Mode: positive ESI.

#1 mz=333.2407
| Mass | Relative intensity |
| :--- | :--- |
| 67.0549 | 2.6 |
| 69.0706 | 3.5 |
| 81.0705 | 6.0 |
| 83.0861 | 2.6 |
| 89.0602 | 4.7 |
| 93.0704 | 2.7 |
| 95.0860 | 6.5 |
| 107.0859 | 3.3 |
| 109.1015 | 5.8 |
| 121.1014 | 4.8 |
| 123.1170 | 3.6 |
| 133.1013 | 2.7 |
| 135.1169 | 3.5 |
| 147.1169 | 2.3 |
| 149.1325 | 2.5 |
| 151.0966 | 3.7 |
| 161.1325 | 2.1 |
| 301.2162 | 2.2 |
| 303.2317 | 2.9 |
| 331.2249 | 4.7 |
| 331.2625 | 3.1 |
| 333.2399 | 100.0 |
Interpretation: Small ions: 161.1325 C12H17+, 149.1325 C11H17+, 147.1169 C11H15+, 135.1169 C10H15+, 133.1013 C10H13+, 123.1170 C9H15+, 121.1014 C9H13+, 109.1015 C8H13+, 107.0859 C8H11+, 95.0860 C7H11+, 93.0704 C7H9+, 89.0602 C4H9O2+, 83.0861 C6H11+, 81.0705 C6H9+, 69.0706 C5H9+, 67.0549 C5H7+. Commonly read as 89.0602 (polyethylene glycol unit), though other structures fit. Formula candidates: C16H33N2O5+ (score 0.21, explains 87%). RT 11.4 min.

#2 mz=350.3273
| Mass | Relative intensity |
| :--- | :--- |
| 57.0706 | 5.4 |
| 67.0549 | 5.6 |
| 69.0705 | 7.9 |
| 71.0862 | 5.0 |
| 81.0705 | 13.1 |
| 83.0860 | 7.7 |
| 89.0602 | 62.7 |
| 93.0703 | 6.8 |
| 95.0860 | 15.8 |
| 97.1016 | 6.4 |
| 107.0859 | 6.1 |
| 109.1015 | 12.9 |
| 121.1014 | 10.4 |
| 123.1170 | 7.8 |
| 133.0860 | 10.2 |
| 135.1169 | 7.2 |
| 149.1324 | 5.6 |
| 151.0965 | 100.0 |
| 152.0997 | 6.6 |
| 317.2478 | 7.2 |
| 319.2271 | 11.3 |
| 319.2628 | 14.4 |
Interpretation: [M+NH4]+ of C19H40O4; a weak lead is 2-[2-(2-tridecoxyethoxy)ethoxy]ethanol, CCCCCCCCCCCCCOCCOCCOCCO or something close to it. (p = 0.51). RT 11.4 min.
Peak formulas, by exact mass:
57.0706 C4H9+
67.0549 C5H7+
69.0705 C5H9+
71.0862 C5H11+
81.0705 C6H9+
83.0860 C6H11+
93.0703 C7H9+
95.0860 C7H11+
97.1016 C7H13+
107.0859 C8H11+
109.1015 C8H13+
121.1014 C9H13+
123.1170 C9H15+
135.1169 C10H15+
149.1324 C11H17+
151.0965 C6H15O4+
Ranked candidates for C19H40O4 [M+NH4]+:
2-[2-(2-tridecoxyethoxy)ethoxy]ethanol, CCCCCCCCCCCCCOCCOCCOCCO: 38%
2-[2-(2-tridecan-2-yloxyethoxy)ethoxy]ethanol, CCCCCCCCCCCC(C)OCCOCCOCCO: 5%
2-[2-[2-(11-methyldodecoxy)ethoxy]ethoxy]ethanol, CC(C)CCCCCCCCCCOCCOCCOCCO: 4%
none of these: 53%

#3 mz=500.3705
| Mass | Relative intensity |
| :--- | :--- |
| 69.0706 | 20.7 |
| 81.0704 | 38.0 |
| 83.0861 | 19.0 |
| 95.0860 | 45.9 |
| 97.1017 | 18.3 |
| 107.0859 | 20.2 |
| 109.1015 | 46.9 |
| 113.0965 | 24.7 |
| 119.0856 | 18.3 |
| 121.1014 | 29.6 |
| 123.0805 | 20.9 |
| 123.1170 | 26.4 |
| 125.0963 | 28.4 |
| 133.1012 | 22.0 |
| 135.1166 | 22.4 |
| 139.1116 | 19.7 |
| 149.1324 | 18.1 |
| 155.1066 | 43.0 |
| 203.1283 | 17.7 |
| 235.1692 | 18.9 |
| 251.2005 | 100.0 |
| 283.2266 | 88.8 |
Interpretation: Small ions: 149.1324 C11H17+, 135.1166 C10H15+, 133.1012 C10H13+, 123.1170 C9H15+, 121.1014 C9H13+, 119.0856 C9H11+, 113.0965 C7H13O+, 109.1015 C8H13+, 107.0859 C8H11+, 97.1017 C7H13+, 95.0860 C7H11+, 83.0861 C6H11+, 81.0704 C6H9+, 69.0706 C5H9+. Formula candidates: C26H50N3O6+ (score 0.27, explains 100%). RT 11.4 min.

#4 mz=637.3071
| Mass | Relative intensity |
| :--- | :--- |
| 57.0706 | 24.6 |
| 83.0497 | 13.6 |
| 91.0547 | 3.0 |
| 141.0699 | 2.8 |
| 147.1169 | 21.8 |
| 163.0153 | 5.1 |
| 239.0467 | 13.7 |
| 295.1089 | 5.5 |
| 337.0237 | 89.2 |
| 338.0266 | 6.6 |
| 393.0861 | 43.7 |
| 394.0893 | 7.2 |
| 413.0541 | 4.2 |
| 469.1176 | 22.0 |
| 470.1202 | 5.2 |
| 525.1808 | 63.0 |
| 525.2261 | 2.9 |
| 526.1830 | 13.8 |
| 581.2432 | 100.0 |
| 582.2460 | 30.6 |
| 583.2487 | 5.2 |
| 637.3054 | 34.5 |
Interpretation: Ion formula probably C33H51O8P2+. (p = 0.58). RT 11.4 min.
Peak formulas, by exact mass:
57.0706 C4H9+
83.0497 C5H7O+
147.1169 C11H15+
163.0153 C5H8O4P+
239.0467 C11H12O4P+
337.0237 C11H15O8P2+
393.0861 C15H23O8P2+
413.0541 C17H19O8P2+
469.1176 C21H27O8P2+
525.1808 C25H35O8P2+
581.2432 C29H43O8P2+ (C4H8 lost)
637.3054 C33H51O8P2+ precursor

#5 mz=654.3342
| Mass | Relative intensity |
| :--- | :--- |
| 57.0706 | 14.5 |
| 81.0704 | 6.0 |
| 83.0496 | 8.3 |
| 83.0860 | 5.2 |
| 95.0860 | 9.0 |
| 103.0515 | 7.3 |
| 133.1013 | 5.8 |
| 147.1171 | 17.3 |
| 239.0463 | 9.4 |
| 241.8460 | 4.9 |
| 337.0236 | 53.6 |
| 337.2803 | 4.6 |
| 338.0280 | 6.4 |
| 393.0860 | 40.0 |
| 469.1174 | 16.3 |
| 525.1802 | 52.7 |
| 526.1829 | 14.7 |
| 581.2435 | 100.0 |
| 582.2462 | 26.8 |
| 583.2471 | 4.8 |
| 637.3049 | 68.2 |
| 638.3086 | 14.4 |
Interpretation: [M+NH4]+ of C33H50O8P2; best candidate, uncertain: CC(C)(C)c1ccc(OP2(=O)OCC3(CO2)COP(=O)(Oc2ccc(C(C)(C)C)cc2C(C)(C)C)OC3)c(C(C)(C)C)c1. A better scan would help confirm this. (p = 0.60). RT 11.4 min.
Peak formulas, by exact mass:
57.0706 C4H9+
81.0704 C6H9+
83.0496 C5H7O+
83.0860 C6H11+
95.0860 C7H11+
133.1013 C10H13+
147.1171 C11H15+
337.0236 C11H15O8P2+
393.0860 C15H23O8P2+
469.1174 C21H27O8P2+
525.1802 C25H35O8P2+
581.2435 C29H43O8P2+ (C4H11N lost)
637.3049 C33H51O8P2+ (NH3 lost)
Ranked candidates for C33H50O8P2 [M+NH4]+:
CC(C)(C)c1ccc(OP2(=O)OCC3(CO2)COP(=O)(Oc2ccc(C(C)(C)C)cc2C(C)(C)C)OC3)c(C(C)(C)C)c1: 60%
none of these: 40%

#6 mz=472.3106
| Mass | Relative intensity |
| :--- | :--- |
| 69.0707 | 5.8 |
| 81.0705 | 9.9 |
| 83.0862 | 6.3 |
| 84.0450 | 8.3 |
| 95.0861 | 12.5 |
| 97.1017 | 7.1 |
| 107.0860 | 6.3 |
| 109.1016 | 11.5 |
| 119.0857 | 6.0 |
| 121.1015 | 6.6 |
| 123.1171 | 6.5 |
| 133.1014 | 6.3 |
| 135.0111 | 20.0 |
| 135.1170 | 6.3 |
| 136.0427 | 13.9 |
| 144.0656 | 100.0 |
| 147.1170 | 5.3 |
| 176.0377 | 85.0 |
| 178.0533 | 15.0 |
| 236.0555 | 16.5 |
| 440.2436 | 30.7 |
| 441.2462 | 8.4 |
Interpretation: C25H46NO5S+; most likely C25H45NO5S as [M+H]+. No structure assigned. (p = 0.83). RT 11.4 min.
Peak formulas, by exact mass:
69.0707 C5H9+
81.0705 C6H9+
83.0862 C6H11+
84.0450 C4H6NO+
95.0861 C7H11+
97.1017 C7H13+
107.0860 C8H11+
109.1016 C8H13+
119.0857 C9H11+
121.1015 C9H13+
123.1171 C9H15+
133.1014 C10H13+
135.0111 C4H7O3S+
135.1170 C10H15+
136.0427 C4H10NO2S+
144.0656 C6H10NO3+
147.1170 C11H15+
176.0377 C6H10NO3S+
178.0533 C6H12NO3S+

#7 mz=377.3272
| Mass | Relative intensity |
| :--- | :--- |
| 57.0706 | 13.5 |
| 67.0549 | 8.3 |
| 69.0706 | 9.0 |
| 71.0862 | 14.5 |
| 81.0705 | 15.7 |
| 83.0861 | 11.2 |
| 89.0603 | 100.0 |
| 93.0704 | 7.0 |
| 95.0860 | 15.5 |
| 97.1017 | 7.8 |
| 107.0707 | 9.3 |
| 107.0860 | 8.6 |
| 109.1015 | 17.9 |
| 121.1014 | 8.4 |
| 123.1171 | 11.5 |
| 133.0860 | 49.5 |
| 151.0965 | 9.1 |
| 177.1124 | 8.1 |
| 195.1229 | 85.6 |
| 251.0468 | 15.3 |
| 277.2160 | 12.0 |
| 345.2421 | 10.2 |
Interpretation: [M+H]+ of C21H44O5; a weak lead is 2-[2-[2-(2-tridecoxyethoxy)ethoxy]ethoxy]ethanol, CCCCCCCCCCCCCOCCOCCOCCOCCO or something close to it. Class: Organooxygen compounds. (p = 0.57). RT 11.4 min.
Peak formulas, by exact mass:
57.0706 C4H9+
67.0549 C5H7+
69.0706 C5H9+
71.0862 C5H11+
81.0705 C6H9+
83.0861 C6H11+
93.0704 C7H9+
95.0860 C7H11+
97.1017 C7H13+
107.0707 C4H11O3+
107.0860 C8H11+
109.1015 C8H13+
121.1014 C9H13+
123.1171 C9H15+
151.0965 C6H15O4+
195.1229 C8H19O5+
Ranked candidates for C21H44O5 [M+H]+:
2-[2-[2-(2-tridecoxyethoxy)ethoxy]ethoxy]ethanol, CCCCCCCCCCCCCOCCOCCOCCOCCO: 57%
none of these: 43%

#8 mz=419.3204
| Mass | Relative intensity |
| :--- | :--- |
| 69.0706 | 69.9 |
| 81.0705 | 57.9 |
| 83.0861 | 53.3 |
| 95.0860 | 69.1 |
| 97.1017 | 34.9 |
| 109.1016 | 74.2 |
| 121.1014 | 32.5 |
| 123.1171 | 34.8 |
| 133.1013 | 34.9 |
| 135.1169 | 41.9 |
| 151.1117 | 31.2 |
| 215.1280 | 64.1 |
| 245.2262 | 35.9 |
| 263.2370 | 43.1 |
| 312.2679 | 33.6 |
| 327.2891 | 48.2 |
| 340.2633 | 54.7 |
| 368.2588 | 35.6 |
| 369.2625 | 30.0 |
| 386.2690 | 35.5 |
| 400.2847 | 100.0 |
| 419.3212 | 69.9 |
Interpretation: Small ions: 135.1169 C10H15+, 133.1013 C10H13+, 123.1171 C9H15+, 121.1014 C9H13+, 109.1016 C8H13+, 97.1017 C7H13+, 95.0860 C7H11+, 83.0861 C6H11+, 81.0705 C6H9+, 69.0706 C5H9+. RT 11.4 min.

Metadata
Listed for the study as a whole: Synechococcus, environmental samples
MS platform: Q Exactive HF-X
Preparation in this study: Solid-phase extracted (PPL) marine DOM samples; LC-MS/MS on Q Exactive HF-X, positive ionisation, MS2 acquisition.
This injection: method: positive mode, MS2, Q Exactive HF-X
Study: DOM Interlab-LCMS 2021 - lab 18
